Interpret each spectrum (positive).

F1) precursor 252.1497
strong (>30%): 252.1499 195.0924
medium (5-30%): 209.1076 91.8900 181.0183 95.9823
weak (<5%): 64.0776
[M+H]+ of C16H17N3; best candidate, uncertain: N-demethylmirtazapine, c1ccc2c(c1)Cc1cccnc1N1CCNCC21. It comes off at 141 s.
Peak formulas, by exact mass: 195.0924 C13H11N2+ loss of C3H7N | 209.1076 C14H13N2+ loss of C2H5N | 252.1499 C16H18N3+ precursor
Possible structures for C16H17N3 [M+H]+ (probability): N-demethylmirtazapine, c1ccc2c(c1)Cc1cccnc1N1CCNCC21 (0.59) | Cc1cc2c3ccccc3nc-2c2n1C(C)NCC2 (0.08) | something else (0.33)

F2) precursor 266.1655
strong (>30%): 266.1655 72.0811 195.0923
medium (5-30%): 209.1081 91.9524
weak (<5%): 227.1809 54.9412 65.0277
Likely Mirtazapine, CN1CCN2c3ncccc3Cc3ccccc3C2C1 (C17H19N3, [M+H]+). It comes off at 149 s.
Peak formulas, by exact mass: 72.0811 C4H10N+ loss of C13H10N2 | 195.0923 C13H11N2+ loss of C4H9N | 209.1081 C14H13N2+ loss of C3H7N | 266.1655 C17H20N3+ precursor
Possible structures for C17H19N3 [M+H]+ (probability): Mirtazapine, CN1CCN2c3ncccc3Cc3ccccc3C2C1 (0.79) | CC1CN2c3cccnc3Cc3ccccc3C2CN1 (0.06) | something else (0.15)

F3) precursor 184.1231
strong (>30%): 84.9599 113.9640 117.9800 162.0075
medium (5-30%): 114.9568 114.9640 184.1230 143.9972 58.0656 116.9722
Unknown. It comes off at 155 s.

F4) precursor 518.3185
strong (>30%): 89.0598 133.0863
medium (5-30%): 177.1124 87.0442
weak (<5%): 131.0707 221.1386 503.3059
Ion C22H48NO12+, likely [M+NH4]+ of C22H44O12; structure open. It comes off at 157 s.
Peak formulas, by exact mass: 87.0442 C4H7O2+ | 89.0598 C4H9O2+ | 133.0863 C6H13O3+ | 177.1124 C8H17O4+
Possible structures (probability): COC(=O)CCOCCOCCOCCOCCOCCOCCOCCOCCOCCO as [M+NH4]+ (0.23) | NOCCOCCOCCOCCOCCOCCOCCOCCOCCOCCOCCO as [M+H]+ (0.22) | something else (0.55)

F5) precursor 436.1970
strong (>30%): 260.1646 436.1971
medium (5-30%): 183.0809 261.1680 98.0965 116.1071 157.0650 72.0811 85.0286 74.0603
[M+H]+ of C22H29NO8; probably Propranolol glucuronide, CC(C)NCC(COc1cccc2ccccc12)OC1OC(C(=O)O)C(O)C(O)C1O or a near isomer. It comes off at 185 s.
Peak formulas, by exact mass: 72.0811 C4H10N+ | 74.0603 C3H8NO+ | 85.0286 C4H5O2+ | 98.0965 C6H12N+ | 116.1071 C6H14NO+ | 157.0650 C11H9O+ | 183.0809 C13H11O+ | 260.1646 C16H22NO2+ loss of C6H8O6 | 436.1971 C22H30NO8+ precursor
Possible structures for C22H29NO8 [M+H]+ (probability): Propranolol glucuronide, CC(C)NCC(COc1cccc2ccccc12)OC1OC(C(=O)O)C(O)C(O)C1O (0.70) | CC(C)N(CC(O)COc1cccc2ccccc12)C1OC(C(=O)O)C(O)C(O)C1O (in silico) (0.03) | something else (0.27)

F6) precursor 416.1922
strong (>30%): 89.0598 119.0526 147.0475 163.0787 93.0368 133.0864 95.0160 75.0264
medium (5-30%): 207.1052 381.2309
Composition C19H30NO9+; not identified further. This scan alone may not settle the call. Some main peaks are unassigned, so the spectrum may be mixed. It comes off at 190 s.

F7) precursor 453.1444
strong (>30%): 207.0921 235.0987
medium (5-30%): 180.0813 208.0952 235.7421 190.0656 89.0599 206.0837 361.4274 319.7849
Ion C22H22ClN6O3+, likely [M+H]+ of C22H21ClN6O3; structure open. It comes off at 208 s.
Peak formulas, by exact mass: 180.0813 C13H10N+ | 190.0656 C14H8N+ | 207.0921 C14H11N2+ | 235.0987 C14H11N4+
Possible structures for C22H21ClN6O3 [M+H]+ (probability): CC(O)CCc1nc(Cl)c(C(=O)O)n1Cc1ccc(-c2ccccc2-c2nn[nH]n2)cc1 (in silico) (0.09) | CCCC(O)c1nc(Cl)c(C(=O)O)n1Cc1ccc(-c2ccccc2-c2nn[nH]n2)cc1 (in silico) (0.03) | something else (0.88)
